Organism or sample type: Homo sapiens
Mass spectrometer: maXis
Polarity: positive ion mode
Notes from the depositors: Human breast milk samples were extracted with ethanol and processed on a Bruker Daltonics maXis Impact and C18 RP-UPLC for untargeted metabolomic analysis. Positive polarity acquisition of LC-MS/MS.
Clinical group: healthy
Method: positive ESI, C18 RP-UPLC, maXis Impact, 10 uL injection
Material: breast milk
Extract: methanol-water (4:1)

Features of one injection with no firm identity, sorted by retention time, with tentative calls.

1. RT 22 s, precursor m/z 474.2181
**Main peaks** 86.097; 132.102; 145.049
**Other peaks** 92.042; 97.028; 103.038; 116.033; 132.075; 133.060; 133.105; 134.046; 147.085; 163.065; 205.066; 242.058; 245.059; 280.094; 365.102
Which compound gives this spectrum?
By mass alone: 132.102 C6H14NO2+, 86.097 C5H12N+. Often a marker: 86.097 (leucine or isoleucine immonium); isomers are possible.

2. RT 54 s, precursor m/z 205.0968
**Main peaks** 118.064; 142.066 [C10H8N+ (CH5NO2 lost)]; 143.074 [C10H9N+•]; 146.060 [C9H8NO+ (C2H5NO lost)]; 159.092 [C10H11N2+ (CH2O2 lost)]; 170.061 [C11H8NO+ (H2O + NH3 lost)]
**Other peaks** 103.060; 105.070 [C8H9+]; 117.069 [C9H9+ (C2H4N2O2 lost)]; 119.069; 130.066 [C9H8N+ (C2H5NO2 lost)]; 132.079; 133.082; 144.079; 149.910; 160.073; 168.930; 171.063
What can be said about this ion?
C11H13N2O2+; most likely C11H12N2O2 as [M+H]+. No structure assigned. A better scan would help confirm this. Confidence 0.92.
Possible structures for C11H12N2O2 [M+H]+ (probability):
Tryptophan, NC(Cc1c[nH]c2ccccc12)C(=O)O, p=0.30
other, p=0.70

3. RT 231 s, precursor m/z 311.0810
**Main peaks** 108.045 [C6H6NO+]; 156.012 [C6H6NO2S+ (*S(=O)(=O)c1ccc(N)cc1)]; 156.077 [C6H10N3O2+ (*Nc1cc(OC)nc(OC)n1)]
**Other peaks** 92.051; 109.047; 127.050; 141.053; 154.061 [C6H8N3O2+ (*Nc1cc(OC)nc(OC)n1)]; 155.069; 157.051; 157.080; 173.059 [C9H7N3O+•]; 218.023 [C6H8N3O4S+ (*S(=O)(=O)Nc1cc(OC)nc(OC)n1)]; 230.080; 236.036; 245.103 [C12H13N4O2+ (H2O2S lost)]; 246.106; 311.080 [C12H15N4O4S+ (precursor)]
Identity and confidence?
[M+H]+ of C12H14N4O4S, probably Sulfadimethoxine, COc1cc(NS(=O)(=O)c2ccc(N)cc2)nc(OC)n1. Class: Benzene and substituted derivatives. Confidence 0.78.
Possible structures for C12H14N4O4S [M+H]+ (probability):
Sulfadimethoxine, COc1cc(NS(=O)(=O)c2ccc(N)cc2)nc(OC)n1, p=0.78
sulphamoprine, COc1cc(OC)nc(NS(=O)(=O)c2ccc(N)cc2)n1, p=0.09
Sulfadoxine, COc1ncnc(NS(=O)(=O)c2ccc(N)cc2)c1OC, p=0.05
other, p=0.08

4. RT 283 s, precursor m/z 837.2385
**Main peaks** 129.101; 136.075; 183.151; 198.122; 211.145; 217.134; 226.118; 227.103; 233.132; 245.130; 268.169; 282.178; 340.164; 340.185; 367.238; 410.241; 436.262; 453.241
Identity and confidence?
No confident match or formula.

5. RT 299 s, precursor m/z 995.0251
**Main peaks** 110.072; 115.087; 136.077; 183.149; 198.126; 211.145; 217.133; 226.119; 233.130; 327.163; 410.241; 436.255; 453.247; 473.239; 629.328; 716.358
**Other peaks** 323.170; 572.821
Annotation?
By mass alone: 136.077 C8H10NO+, 115.087 C5H11N2O+. Often a marker: 136.077 (tyrosine immonium); isomers are possible.

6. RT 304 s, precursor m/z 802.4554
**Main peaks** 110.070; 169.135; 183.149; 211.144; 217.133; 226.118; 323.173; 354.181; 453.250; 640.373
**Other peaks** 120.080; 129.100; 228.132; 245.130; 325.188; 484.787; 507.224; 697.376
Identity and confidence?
By mass alone: 120.080 C8H10N+.

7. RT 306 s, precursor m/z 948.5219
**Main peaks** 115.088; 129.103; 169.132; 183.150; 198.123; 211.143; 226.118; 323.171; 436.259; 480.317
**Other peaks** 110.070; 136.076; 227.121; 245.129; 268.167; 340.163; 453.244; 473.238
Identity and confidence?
By mass alone: 129.103 C6H13N2O+, 115.088 C5H11N2O+.

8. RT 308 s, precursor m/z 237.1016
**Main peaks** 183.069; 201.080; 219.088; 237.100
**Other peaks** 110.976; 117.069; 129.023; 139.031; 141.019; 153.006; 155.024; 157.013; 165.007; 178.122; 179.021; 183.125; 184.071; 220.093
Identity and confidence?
Mass differences fit 2 H2O to 201.080, 3 H2O to 183.069.
